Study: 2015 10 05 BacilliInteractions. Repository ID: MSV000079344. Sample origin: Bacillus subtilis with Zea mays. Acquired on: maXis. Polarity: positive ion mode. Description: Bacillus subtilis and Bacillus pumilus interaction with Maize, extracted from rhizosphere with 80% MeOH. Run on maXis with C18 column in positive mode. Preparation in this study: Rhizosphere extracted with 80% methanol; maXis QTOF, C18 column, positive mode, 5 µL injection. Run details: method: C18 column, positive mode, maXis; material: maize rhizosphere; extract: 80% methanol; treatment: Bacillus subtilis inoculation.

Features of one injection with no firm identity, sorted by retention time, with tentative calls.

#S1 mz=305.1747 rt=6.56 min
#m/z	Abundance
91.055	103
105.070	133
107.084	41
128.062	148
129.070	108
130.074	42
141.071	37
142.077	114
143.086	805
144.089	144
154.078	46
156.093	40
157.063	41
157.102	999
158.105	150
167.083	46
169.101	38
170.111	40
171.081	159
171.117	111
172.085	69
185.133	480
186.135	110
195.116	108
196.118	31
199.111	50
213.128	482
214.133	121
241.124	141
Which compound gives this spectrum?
Tentative composition C18H25O4+. A better scan would help confirm this.
Peaks:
- 241.124 C16H17O2+
- 213.128 C15H17O+
- 199.111 C14H15O+
- 195.116 C15H15+
- 185.133 C14H17+
- 171.117 C13H15+
- 171.081 C12H11O+
- 157.102 C12H13+
- 143.086 C11H11+
- 129.070 C10H9+
- 107.084 C8H11+
- 105.070 C8H9+
- 91.055 C7H7+

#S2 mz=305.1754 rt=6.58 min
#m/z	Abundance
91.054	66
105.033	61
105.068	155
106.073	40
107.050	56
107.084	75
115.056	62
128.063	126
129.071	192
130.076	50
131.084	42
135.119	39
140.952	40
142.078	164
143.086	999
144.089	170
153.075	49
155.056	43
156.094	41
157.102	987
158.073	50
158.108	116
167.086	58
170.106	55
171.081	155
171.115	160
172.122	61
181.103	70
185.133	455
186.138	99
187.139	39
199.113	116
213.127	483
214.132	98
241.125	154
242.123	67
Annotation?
Tentative composition C18H25O4+. A better scan would help confirm this.
Peaks:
- 241.125 C16H17O2+
- 213.127 C15H17O+
- 199.113 C14H15O+
- 185.133 C14H17+
- 171.081 C12H11O+
- 167.086 C13H11+
- 157.102 C12H13+
- 143.086 C11H11+
- 129.071 C10H9+
- 107.050 C7H7O+
- 105.033 C7H5O+
- 91.054 C7H7+

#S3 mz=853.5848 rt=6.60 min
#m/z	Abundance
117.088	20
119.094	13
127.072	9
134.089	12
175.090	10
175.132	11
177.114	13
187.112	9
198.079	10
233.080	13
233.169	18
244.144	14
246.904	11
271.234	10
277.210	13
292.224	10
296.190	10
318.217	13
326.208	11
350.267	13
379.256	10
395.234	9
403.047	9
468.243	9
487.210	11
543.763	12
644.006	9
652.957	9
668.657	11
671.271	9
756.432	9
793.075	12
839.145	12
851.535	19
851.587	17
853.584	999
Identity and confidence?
Tentative composition C42H86NaO15+. Another ion of the same compound would help confirm this.

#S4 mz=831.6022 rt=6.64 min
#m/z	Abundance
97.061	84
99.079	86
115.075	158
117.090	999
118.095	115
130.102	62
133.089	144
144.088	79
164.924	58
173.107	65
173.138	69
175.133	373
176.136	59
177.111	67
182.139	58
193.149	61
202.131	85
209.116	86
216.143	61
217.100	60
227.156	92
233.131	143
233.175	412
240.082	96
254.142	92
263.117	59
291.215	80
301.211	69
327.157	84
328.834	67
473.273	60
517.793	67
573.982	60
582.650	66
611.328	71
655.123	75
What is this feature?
Tentative composition C42H87O15+. Another ion of the same compound would help confirm this.
Peaks:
- 327.157 C20H23O4+
- 291.215 C15H31O5+
- 233.175 C12H25O4+
- 233.131 C18H17+
- 217.100 C17H13+
- 209.116 C12H17O3+
- 177.111 C8H17O4+
- 175.133 C9H19O3+
- 117.090 C6H13O2+
- 115.075 C6H11O2+

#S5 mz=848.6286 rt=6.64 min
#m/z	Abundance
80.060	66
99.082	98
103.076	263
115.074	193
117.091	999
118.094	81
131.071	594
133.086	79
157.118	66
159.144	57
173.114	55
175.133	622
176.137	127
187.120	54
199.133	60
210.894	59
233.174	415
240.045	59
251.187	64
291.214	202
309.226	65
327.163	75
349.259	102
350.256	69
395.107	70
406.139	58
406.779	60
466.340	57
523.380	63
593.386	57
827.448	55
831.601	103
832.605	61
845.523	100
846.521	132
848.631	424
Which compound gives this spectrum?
[M+NH4]+ of C42H86O15, probably CC(O)COC(C)COC(C)COC(C)COC(C)COC(C)COC(C)COC(C)COC(C)COC(C)COC(C)COC(C)COC(C)COC(C)CO. Likely class: Organooxygen compounds.
Peaks:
- 848.631 C42H90NO15+ precursor
- 832.605 C41H86NO15+
- 831.601 C42H87O15+
- 466.340 C23H48NO8+
- 350.256 C17H36NO6+
- 349.259 C18H37O6+
- 327.163 C13H27O9+
- 309.226 C15H33O6+
- 251.187 C12H27O5+
- 233.174 C12H25O4+
- 199.133 C11H19O3+
- 175.133 C9H19O3+
- 133.086 C6H13O3+
- 131.071 C6H11O3+
- 117.091 C6H13O2+
- 115.074 C6H11O2+
- 103.076 C5H11O2+
- 99.082 C6H11O+
Possible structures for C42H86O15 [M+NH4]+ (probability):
- 71% CC(O)COC(C)COC(C)COC(C)COC(C)COC(C)COC(C)COC(C)COC(C)COC(C)COC(C)COC(C)COC(C)COC(C)CO
- 29% not listed

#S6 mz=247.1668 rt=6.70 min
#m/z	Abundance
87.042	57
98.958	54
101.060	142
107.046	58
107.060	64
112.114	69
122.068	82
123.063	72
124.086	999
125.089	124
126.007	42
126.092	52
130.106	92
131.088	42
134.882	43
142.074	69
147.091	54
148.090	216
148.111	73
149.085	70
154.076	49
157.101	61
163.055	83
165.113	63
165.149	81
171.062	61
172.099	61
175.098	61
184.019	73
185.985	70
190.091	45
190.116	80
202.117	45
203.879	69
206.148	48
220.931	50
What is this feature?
Tentative composition C12H19N6+. This spectrum alone may not be enough to confirm it.
Peaks:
- 175.098 C9H11N4+
- 165.113 C8H13N4+
- 147.091 C9H11N2+
- 112.114 C7H14N+
- 107.060 C6H7N2+

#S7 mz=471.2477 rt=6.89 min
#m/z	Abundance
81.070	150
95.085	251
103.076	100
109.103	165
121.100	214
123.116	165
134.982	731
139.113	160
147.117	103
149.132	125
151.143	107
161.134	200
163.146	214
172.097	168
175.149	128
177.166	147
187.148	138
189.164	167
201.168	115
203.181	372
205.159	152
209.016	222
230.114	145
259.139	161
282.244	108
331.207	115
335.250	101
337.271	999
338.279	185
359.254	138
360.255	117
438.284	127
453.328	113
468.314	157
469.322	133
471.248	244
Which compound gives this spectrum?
Tentative composition C22H41NaO7P+. Another ion of the same compound would help confirm this.
Peaks:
- 471.248 C22H41NaO7P+ precursor
- 359.254 C21H36NaO3+
- 337.271 C19H38NaO3+
- 205.159 C14H21O+
- 203.181 C15H23+
- 189.164 C14H21+
- 187.148 C14H19+
- 175.149 C13H19+
- 161.134 C12H17+
- 149.132 C11H17+
- 147.117 C11H15+
- 139.113 C9H15O+
- 134.982 CH5NaO4P+
- 123.116 C9H15+
- 103.076 C5H11O2+
- 95.085 C7H11+
- 81.070 C6H9+

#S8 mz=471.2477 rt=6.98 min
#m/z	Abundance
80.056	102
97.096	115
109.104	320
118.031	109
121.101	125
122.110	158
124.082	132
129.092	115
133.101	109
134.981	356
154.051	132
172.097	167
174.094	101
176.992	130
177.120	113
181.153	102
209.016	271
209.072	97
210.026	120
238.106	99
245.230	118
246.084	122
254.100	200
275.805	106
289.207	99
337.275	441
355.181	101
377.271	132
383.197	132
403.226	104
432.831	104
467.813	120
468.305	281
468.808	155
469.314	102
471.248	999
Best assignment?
Ion formula C22H41NaO7P+; adduct and structure open. Another ion of the same compound would help confirm this.

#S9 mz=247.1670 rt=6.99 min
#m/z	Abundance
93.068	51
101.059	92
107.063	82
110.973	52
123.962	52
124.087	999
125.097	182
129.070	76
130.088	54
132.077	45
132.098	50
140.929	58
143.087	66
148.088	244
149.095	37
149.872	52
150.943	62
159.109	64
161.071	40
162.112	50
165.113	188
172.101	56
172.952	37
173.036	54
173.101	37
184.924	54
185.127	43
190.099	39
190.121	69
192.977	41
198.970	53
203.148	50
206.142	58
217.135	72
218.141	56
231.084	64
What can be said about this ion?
Tentative composition C12H19N6+. This spectrum alone may not be enough to confirm it.
Peaks:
- 218.141 C11H16N5+
- 165.113 C8H13N4+
- 148.088 C8H10N3+

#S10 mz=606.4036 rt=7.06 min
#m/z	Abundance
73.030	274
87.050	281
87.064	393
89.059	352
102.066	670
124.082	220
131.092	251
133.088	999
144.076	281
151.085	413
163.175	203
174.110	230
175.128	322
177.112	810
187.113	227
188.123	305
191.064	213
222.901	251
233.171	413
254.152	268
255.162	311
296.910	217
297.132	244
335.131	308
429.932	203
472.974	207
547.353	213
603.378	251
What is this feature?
Tentative composition C27H60NO13+. This spectrum alone may not be enough to confirm it.

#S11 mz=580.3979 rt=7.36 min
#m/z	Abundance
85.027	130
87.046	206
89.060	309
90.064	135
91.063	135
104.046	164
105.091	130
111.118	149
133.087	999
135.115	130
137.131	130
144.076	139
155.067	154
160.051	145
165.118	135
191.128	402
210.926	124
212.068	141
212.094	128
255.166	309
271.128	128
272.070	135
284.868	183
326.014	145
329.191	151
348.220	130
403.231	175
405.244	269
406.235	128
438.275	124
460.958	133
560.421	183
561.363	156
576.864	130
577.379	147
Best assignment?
Fragments with one fitting formula: 144.076 C5H10N3O2+, 111.118 C8H15+, 105.091 C5H13O2+, 89.060 C4H9O2+. No confident formula. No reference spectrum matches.

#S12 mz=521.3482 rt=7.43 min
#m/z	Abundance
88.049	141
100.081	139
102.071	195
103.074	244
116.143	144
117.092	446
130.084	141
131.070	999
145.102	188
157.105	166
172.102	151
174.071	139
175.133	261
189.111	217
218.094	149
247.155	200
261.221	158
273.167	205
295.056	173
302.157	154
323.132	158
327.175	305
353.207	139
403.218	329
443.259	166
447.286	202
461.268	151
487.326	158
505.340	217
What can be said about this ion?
Fragments with one fitting formula: 145.102 C11H13+, 116.143 C7H18N+. No confident formula. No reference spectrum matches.

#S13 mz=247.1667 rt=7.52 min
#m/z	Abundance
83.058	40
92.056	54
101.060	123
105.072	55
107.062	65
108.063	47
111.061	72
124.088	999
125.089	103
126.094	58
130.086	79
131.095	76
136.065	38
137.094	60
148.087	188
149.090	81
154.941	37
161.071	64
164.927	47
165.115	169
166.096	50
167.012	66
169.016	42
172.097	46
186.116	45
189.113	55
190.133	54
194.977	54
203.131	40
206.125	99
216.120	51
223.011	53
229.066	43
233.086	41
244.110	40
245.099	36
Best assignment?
Tentative composition C12H19N6+. This spectrum alone may not be enough to confirm it.
Peaks:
- 203.131 C11H15N4+
- 190.133 C11H16N3+
- 189.113 C10H13N4+
- 165.115 C8H13N4+
- 148.087 C8H10N3+

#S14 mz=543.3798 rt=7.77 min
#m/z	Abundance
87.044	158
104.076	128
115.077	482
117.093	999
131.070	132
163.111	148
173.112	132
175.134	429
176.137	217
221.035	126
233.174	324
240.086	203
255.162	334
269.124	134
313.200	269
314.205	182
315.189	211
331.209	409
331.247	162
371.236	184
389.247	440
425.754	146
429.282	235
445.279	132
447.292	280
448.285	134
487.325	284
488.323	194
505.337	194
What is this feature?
Fragments with one fitting formula: 115.077 C6H11O2+, 87.044 C4H7O2+. No confident formula. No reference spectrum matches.

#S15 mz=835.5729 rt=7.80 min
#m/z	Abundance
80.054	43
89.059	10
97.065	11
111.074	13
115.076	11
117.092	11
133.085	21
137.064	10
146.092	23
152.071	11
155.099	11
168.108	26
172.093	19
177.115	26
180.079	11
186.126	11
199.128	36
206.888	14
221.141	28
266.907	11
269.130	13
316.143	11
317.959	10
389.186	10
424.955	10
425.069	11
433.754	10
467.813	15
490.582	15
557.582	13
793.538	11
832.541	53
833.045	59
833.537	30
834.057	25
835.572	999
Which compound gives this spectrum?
Fragments with one fitting formula: 146.092 C5H12N3O2+, 89.059 C4H9O2+. No confident formula. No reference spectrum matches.

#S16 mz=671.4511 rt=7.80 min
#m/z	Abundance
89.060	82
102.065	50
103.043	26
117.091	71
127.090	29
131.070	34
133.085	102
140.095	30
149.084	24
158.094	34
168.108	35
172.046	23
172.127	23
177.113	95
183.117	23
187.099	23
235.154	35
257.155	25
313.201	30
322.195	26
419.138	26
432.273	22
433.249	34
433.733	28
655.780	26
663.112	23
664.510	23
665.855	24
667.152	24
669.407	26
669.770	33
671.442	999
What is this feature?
Fragments with one fitting formula: 102.065 C3H8N3O+, 89.060 C4H9O2+. No confident formula. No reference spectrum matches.
